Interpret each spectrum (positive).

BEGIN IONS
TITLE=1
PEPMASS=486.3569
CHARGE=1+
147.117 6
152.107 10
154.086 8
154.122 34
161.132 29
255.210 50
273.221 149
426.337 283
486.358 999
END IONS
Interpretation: Peaks explained: 426.337 C28H44NO2+, 273.221 C19H29O+. Ion formula probably C30H48NO4+. Likely class: Steroids and steroid derivatives. Confidence 0.78. Retention time: 11.7 min.

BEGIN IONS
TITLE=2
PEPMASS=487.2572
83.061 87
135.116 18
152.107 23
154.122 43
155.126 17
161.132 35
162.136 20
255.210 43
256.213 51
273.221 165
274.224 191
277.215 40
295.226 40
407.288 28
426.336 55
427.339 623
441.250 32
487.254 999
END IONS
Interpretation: Small ions: 161.132 C12H17+, 154.122 C9H16NO+, 83.061 C4H7N2+. Retention time: 11.7 min.

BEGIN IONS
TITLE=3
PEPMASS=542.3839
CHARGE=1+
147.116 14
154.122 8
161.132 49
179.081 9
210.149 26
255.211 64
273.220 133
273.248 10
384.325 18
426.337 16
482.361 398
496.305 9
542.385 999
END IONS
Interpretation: Fragments: 482.361 C31H48NO3+, 273.220 C19H29O+. Ion C33H52NO5+, likely [M+H]+ of C33H51NO5; structure open. Likely class: Steroids and steroid derivatives. Confidence 0.71. Retention time: 11.7 min.

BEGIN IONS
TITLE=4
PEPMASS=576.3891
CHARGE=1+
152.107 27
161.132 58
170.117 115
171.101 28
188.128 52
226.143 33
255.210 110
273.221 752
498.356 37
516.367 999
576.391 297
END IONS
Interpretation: Neutral losses: C2H4O2 to 516.367. Fragment formulas: 516.367 C31H50NO5+, 273.221 C19H29O+, 255.210 C19H27+, 170.117 C9H16NO2+. Ion C33H54NO7+, likely [M+H]+ of C33H53NO7; structure open. Likely class: Steroids and steroid derivatives. Confidence 0.70. Retention time: 11.8 min.

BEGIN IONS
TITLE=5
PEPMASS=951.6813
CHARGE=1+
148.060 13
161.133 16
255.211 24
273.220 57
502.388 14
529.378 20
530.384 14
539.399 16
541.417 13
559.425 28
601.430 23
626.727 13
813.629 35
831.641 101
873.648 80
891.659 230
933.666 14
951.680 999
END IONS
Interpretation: Neutral losses: C2H4O2 to 891.659. Small ions: 161.133 C12H17+. Retention time: 11.8 min.

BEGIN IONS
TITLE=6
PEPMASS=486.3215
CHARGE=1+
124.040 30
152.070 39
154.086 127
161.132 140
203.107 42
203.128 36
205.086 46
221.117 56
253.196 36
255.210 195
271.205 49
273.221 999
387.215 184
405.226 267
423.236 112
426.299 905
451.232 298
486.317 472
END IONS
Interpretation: Fragment formulas: 426.299 C27H40NO3+, 273.221 C19H29O+. Ion C29H44NO5+, likely [M+H]+ of C29H43NO5; structure open. Likely class: Steroids and steroid derivatives. Confidence 0.82. Retention time: 11.9 min.

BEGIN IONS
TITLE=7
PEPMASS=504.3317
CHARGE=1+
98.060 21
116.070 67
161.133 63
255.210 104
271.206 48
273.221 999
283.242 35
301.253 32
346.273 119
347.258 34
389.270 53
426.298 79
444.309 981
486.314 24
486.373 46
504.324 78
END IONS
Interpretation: Main product ions: 444.309 C27H42NO4+, 273.221 C19H29O+. Ion C29H46NO6+, likely [M+H]+ of C29H45NO6; structure open. Likely class: Steroids and steroid derivatives. Confidence 0.87. Retention time: 11.9 min.
Ranked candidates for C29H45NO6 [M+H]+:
  CC(=O)OC1CC(C(=O)O)CNC12OC1CC3C4CCC5CC(O)CCC5(C)C4CCC3(C)C1C2C (in silico), p=0.11
  none of these, p=0.89

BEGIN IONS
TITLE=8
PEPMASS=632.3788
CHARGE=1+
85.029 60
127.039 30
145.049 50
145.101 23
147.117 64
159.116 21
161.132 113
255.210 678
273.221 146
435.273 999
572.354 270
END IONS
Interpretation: Ion formula probably C35H54NO9+. This ion alone may not settle the call. Confidence 0.65. Retention time: 11.9 min.

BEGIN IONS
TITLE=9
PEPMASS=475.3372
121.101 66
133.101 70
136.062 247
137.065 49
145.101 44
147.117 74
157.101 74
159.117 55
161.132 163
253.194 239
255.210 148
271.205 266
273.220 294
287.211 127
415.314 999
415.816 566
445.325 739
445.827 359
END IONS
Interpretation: Small ions: 161.132 C12H17+, 159.117 C12H15+, 157.101 C12H13+, 147.117 C11H15+, 136.062 C5H6N5+, 133.101 C10H13+, 121.101 C9H13+. Retention time: 12.0 min.

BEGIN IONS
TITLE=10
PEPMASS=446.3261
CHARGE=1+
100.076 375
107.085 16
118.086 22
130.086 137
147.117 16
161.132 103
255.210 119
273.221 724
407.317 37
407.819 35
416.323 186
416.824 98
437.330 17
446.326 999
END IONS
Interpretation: Ion formula probably C27H44NO4+. Likely class: Steroids and steroid derivatives. Confidence 0.89. Retention time: 12.1 min.

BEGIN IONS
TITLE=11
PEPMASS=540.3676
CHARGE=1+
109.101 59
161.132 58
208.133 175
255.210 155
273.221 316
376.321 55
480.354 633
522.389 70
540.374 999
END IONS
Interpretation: Small ions: 161.132 C12H17+, 109.101 C8H13+. Retention time: 12.2 min.

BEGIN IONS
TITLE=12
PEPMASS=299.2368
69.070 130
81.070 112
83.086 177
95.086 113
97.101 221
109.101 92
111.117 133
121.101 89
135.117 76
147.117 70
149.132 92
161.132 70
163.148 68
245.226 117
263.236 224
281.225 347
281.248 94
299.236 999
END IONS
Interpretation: Fragment formulas: 111.117 C8H15+, 97.101 C7H13+, 83.086 C6H11+, 69.070 C5H9+. Ion formula probably C21H31O+. Confidence 0.83. Retention time: 12.2 min.

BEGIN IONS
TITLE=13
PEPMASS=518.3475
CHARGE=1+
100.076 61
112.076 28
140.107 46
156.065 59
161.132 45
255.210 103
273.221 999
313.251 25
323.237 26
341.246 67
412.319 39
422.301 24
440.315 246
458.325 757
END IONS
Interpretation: Main product ions: 458.325 C28H44NO4+, 273.221 C19H29O+. Ion formula probably C30H48NO6+. Confidence 0.59. Retention time: 12.3 min.

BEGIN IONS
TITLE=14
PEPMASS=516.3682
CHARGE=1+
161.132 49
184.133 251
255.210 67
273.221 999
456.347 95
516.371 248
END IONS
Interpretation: Main product ions: 456.347 C29H46NO3+, 273.221 C19H29O+, 255.210 C19H27+, 184.133 C10H18NO2+. Ion C31H50NO5+, likely [M+H]+ of C31H49NO5; structure open. Confidence 0.79. Retention time: 12.4 min.
Ranked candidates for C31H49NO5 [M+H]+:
  CC(=O)OC1CCC2(C)C(CCC3C2CCC2(C)C3CC3OC4(OCC(C)CC4C(C)=NO)C(C)C32)C1, p=0.37
  none of these, p=0.63

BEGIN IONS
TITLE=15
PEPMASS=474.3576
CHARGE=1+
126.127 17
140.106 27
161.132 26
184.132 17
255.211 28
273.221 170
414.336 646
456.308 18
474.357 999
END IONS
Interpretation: Neutral losses: C2H4O2 to 414.336. Candidate ion formulas, none certain: C29H48NO4+ (score 0.89, explains 77%). Top candidate: [M+H]+ of C29H47NO4. If C29H48NO4+: peaks explained: 414.336 C27H44NO2+, 273.221 C19H29O+, 255.211 C19H27+. Retention time: 12.4 min.

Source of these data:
Organism: Solanum pseudoquina
Mass spectrometer: Q Exactive Plus
Preparation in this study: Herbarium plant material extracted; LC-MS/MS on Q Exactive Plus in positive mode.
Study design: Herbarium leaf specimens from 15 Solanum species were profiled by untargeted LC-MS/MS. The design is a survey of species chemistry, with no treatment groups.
Method: positive mode, Q Exactive Plus
Material: herbarium plant specimen
Study: RFA Herbarium Solanum samples 2018
Tags: Solanum, Herbarium
